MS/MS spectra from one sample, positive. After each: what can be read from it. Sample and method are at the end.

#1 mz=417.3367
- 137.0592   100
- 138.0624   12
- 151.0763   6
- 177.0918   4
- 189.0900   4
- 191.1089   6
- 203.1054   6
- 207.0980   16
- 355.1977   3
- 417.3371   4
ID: Ion formula C27H45O3+; adduct and structure open. This scan alone may not settle the call. Retention 620 s.
Peak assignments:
  137.0592 C8H9O2+
  203.1054 C13H15O2+
  417.3371 precursor

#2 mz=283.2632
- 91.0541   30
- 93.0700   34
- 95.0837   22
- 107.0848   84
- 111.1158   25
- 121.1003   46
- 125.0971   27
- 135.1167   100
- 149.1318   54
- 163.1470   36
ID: Ion C18H35O2+, likely [M+H]+ of C18H34O2; structure open. Likely class: Fatty Acyls. Retention 617 s.
Peak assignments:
  91.0541 C7H7+
  93.0700 C7H9+
  107.0848 C8H11+
  111.1158 C8H15+
  121.1003 C9H13+
  135.1167 C10H15+
  149.1318 C11H17+

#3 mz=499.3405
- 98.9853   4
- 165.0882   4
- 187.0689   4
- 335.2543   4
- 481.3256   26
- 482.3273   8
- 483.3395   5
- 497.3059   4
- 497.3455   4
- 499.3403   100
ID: Ion formula probably C29H48NaO5+. This scan alone may not settle the call. Retention 616 s.
Peak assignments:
  165.0882 C8H14NaO2+
  335.2543 C19H36NaO3+
  481.3256 C29H46NaO4+ loss of H2O
  499.3403 precursor

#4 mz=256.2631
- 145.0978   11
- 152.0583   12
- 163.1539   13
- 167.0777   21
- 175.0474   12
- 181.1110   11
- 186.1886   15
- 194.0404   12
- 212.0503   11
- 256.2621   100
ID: Ion formula probably C16H34NO+. This scan alone may not settle the call. Some main peaks are unassigned, so the spectrum may be mixed. Retention 678 s.

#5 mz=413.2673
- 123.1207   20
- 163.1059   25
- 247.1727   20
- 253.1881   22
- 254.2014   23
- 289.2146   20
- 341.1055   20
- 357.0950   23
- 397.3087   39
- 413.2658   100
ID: Ion formula probably C26H37O4+. Some main peaks are unassigned, so the spectrum may be mixed. Retention 513 s.

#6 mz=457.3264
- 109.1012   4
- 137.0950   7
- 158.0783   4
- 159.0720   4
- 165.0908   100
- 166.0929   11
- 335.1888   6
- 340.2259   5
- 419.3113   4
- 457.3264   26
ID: Ranked ion formulas (unconfirmed): C24H45N2O6+ (54% of fragment height). Retention 621 s.

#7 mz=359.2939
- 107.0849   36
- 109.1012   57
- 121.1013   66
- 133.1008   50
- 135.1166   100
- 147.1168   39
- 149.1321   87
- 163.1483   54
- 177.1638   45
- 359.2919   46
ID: [M+H-H2O]+ of C24H40O3; best candidate, uncertain: Lithocholic acid, CC(CCC(=O)O)C1CCC2C3CCC4CC(O)CCC4(C)C3CCC12C. Likely class: Steroids and steroid derivatives. Retention 582 s.
Candidates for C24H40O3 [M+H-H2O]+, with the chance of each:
  Lithocholic acid, CC(CCC(=O)O)C1CCC2C3CCC4CC(O)CCC4(C)C3CCC12C 0.58
  CC(CCC(=O)O)C1CCC2C3CCC4CCCC(O)C4(C)C3CCC12C 0.04
  7alpha-Hydroxy-5beta-cholan-24-oic Acid, CC(CCC(=O)O)C1CCC2C3C(O)CC4CCCCC4(C)C3CCC12C 0.03
  something else 0.35
Peak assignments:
  107.0849 C8H11+
  109.1012 C8H13+
  121.1013 C9H13+
  133.1008 C10H13+
  135.1166 C10H15+
  147.1168 C11H15+
  149.1321 C11H17+
  163.1483 C12H19+
  177.1638 C13H21+
  359.2919 precursor

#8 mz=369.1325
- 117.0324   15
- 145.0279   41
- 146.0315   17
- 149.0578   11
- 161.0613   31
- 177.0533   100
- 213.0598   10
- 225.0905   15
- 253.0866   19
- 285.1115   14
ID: Tentatively curcumin, COc1cc(C=CC(=O)CC(=O)C=Cc2ccc(O)c(OC)c2)ccc1O or a related isomer (C21H20O6, [M+H]+). This scan alone may not settle the call. Retention 507 s.
Peak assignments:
  117.0324 C8H5O+
  145.0279 C9H5O2+
  177.0533 C10H9O3+
  225.0905 C15H13O2+
  285.1115 C17H17O4+ loss of C4H4O2

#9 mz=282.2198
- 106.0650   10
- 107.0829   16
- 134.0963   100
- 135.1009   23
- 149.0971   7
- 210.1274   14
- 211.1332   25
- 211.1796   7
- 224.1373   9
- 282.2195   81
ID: [M+H]+ of C20H27N; probably DBDPA, CC(C)(C)c1ccc(Nc2ccc(C(C)(C)C)cc2)cc1 or a near isomer. This scan alone may not settle the call. Retention 732 s.
Candidates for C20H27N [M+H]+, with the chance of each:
  DBDPA, CC(C)(C)c1ccc(Nc2ccc(C(C)(C)C)cc2)cc1 0.47
  N-phenyl-4-(2,4,4-trimethylpentan-2-yl)aniline, CC(C)(C)CC(C)(C)c1ccc(Nc2ccccc2)cc1 0.12
  something else 0.41
Peak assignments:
  106.0650 C7H8N+
  134.0963 C9H12N+
  210.1274 C15H16N+ loss of C5H12
  282.2195 precursor

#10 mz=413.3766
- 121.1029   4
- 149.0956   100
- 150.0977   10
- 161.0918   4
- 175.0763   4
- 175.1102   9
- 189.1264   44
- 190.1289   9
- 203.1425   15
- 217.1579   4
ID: Ion formula probably C29H49O+. This scan alone may not settle the call. Retention 696 s.
Peak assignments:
  149.0956 C10H13O+
  175.1102 C12H15O+
  189.1264 C13H17O+
  203.1425 C14H19O+

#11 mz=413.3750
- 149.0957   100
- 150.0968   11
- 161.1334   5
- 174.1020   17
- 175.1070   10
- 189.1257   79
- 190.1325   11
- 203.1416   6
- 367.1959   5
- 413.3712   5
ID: Ion formula probably C29H49O+. This scan alone may not settle the call. Retention 698 s.
Peak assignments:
  149.0957 C10H13O+
  189.1257 C13H17O+
  203.1416 C14H19O+

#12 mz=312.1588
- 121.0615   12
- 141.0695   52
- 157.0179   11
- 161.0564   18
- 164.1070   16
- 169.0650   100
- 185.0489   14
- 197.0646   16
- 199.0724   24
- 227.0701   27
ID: [M+H]+ of C19H21NO3, probably Piperettine, O=C(C=CC=CC=Cc1ccc2c(c1)OCO2)N1CCCCC1. Retention 509 s.
Candidates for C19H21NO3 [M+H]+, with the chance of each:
  Piperettine, O=C(C=CC=CC=Cc1ccc2c(c1)OCO2)N1CCCCC1 0.70
  something else 0.30
Peak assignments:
  141.0695 C11H9+
  164.1070 C10H14NO+
  169.0650 C12H9O+
  227.0701 C14H11O3+ loss of C5H11N

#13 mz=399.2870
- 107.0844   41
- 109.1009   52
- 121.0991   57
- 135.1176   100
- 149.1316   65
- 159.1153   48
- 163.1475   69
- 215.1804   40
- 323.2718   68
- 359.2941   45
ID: Ion formula C24H40NaO3+; adduct and structure open. Likely class: Steroids and steroid derivatives. Retention 599 s.
Peak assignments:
  107.0844 C8H11+
  109.1009 C8H13+
  149.1316 C11H17+
  159.1153 C12H15+
  163.1475 C12H19+
  323.2718 C24H35+ loss of H5NaO3
  359.2941 C24H39O2+ loss of HNaO

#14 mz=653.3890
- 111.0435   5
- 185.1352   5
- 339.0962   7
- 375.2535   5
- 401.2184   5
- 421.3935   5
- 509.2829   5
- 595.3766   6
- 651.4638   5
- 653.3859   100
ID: Ion formula probably C33H58NaO11+. This ion alone may not settle the call. Retention 605 s.

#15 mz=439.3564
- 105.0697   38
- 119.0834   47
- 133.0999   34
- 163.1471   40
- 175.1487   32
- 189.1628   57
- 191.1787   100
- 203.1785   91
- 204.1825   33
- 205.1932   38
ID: Ion formula C30H47O2+; adduct and structure open. Retention 686 s.

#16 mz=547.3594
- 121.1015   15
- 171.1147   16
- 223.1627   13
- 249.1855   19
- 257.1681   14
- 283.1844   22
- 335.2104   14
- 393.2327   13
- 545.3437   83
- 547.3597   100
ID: Low-mass fragments fit 121.1015 C9H13+. Retention 534 s.

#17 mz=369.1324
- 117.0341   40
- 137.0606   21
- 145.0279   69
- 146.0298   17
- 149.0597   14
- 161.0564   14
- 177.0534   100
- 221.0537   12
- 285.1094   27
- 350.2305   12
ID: Tentatively curcumin, COc1cc(C=CC(=O)CC(=O)C=Cc2ccc(O)c(OC)c2)ccc1O or a related isomer (C21H20O6, [M+H]+). This scan alone may not settle the call. Retention 511 s.
Peak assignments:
  145.0279 C9H5O2+
  149.0597 C9H9O2+
  177.0534 C10H9O3+

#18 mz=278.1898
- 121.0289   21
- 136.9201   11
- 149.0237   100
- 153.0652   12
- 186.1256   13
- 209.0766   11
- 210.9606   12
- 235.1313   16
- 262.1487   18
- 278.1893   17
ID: Ion formula probably C20H24N+. This scan alone may not settle the call. Some main peaks are unassigned, so the spectrum may be mixed. Retention 658 s.

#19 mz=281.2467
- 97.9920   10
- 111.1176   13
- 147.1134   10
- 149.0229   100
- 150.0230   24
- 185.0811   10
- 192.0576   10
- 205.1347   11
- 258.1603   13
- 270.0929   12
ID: Ion formula probably C18H33O2+. Some main peaks are unassigned, so the spectrum may be mixed. Retention 634 s.

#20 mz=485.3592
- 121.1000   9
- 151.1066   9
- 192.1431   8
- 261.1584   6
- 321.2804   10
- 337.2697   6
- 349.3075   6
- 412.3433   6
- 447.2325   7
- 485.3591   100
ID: Ion formula probably C31H49O4+. This scan alone may not settle the call. Retention 626 s.

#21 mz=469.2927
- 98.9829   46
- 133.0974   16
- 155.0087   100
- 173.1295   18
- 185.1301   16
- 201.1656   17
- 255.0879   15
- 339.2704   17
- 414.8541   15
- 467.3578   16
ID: Ion formula probably C22H46O8P+. This scan alone may not settle the call. Some main peaks are unassigned, so the spectrum may be mixed. Retention 585 s.

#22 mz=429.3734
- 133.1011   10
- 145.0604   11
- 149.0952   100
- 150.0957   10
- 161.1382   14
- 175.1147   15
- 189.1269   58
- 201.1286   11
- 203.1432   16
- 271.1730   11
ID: Ion formula probably C29H49O2+. This scan alone may not settle the call. Retention 549 s.
Peak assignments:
  133.1011 C10H13+
  149.0952 C10H13O+
  189.1269 C13H17O+
  203.1432 C14H19O+

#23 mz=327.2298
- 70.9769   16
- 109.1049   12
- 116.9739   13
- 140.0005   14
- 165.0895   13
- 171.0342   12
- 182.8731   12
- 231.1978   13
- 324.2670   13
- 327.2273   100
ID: Ion formula probably C20H32NaO2+. This scan alone may not settle the call. Some main peaks are unassigned, so the spectrum may be mixed. Retention 630 s.

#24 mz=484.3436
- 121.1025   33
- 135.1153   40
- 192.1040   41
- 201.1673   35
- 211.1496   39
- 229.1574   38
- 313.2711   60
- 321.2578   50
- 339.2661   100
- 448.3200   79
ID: Ion formula probably C30H46NO4+. This scan alone may not settle the call. Retention 568 s.

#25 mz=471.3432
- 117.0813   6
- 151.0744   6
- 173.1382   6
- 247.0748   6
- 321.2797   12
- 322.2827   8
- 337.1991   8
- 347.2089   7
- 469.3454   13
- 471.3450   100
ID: Ion formula probably C30H47O4+. This scan alone may not settle the call. Retention 648 s.

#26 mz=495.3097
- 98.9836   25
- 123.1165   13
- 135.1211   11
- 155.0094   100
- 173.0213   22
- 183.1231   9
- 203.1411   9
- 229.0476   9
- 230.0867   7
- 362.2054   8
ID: Ion formula probably C24H48O8P+. This scan alone may not settle the call. Retention 605 s.
Peak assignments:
  98.9836 H4O4P+
  123.1165 C9H15+
  155.0094 C3H8O5P+
  173.0213 C3H10O6P+

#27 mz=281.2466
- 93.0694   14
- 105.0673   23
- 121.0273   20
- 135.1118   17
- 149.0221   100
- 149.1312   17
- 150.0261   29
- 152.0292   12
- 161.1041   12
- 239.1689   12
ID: Ion formula probably C18H33O2+. Some main peaks are unassigned, so the spectrum may be mixed. Retention 633 s.

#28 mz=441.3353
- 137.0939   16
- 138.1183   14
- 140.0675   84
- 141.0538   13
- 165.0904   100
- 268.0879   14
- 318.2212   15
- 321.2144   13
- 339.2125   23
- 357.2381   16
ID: Ion formula probably C29H45O3+. Some main peaks are unassigned, so the spectrum may be mixed. Retention 615 s.

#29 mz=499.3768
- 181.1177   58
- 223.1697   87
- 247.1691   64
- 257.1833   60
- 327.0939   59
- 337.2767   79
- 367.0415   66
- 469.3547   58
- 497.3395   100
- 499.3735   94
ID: Ion formula probably C30H52NaO4+. This scan alone may not settle the call. Some main peaks are unassigned, so the spectrum may be mixed. Retention 560 s.

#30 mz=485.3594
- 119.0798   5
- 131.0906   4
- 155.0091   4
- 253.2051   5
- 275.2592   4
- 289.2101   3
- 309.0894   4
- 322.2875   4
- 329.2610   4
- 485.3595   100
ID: Ion formula probably C31H49O4+. This scan alone may not settle the call. Retention 628 s.

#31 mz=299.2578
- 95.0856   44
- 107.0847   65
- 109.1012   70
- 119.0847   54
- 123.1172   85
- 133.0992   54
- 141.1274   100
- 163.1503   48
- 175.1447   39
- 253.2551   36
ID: Ranked ion formulas (unconfirmed): C18H35O3+ (47% of fragment height). Assuming C18H35O3+: peaks explained: 141.1274 C9H17O+, 123.1172 C9H15+, 119.0847 C9H11+, 109.1012 C8H13+, 107.0847 C8H11+, 95.0856 C7H11+. Retention 637 s.

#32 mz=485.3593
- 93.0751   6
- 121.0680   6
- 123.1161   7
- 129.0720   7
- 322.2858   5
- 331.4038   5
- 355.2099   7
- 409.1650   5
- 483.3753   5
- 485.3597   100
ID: Ion formula probably C31H49O4+. This scan alone may not settle the call. Retention 630 s.

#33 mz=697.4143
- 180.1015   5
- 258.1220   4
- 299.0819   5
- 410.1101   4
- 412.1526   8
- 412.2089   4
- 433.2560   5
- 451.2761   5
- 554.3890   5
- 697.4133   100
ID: Ion formula probably C35H62NaO12+. This ion alone may not settle the call. Retention 604 s.

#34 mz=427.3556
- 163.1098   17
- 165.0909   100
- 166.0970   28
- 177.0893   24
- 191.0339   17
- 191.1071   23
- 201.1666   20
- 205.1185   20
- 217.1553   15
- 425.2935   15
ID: Ion formula C29H47O2+; adduct and structure open. Retention 725 s.

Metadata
Organisms in the study include: Homo sapiens, Rattus norvegicus
Acquired on: maXis
Preparation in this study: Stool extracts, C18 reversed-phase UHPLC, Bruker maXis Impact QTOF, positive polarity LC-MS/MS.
Material: stool
Method: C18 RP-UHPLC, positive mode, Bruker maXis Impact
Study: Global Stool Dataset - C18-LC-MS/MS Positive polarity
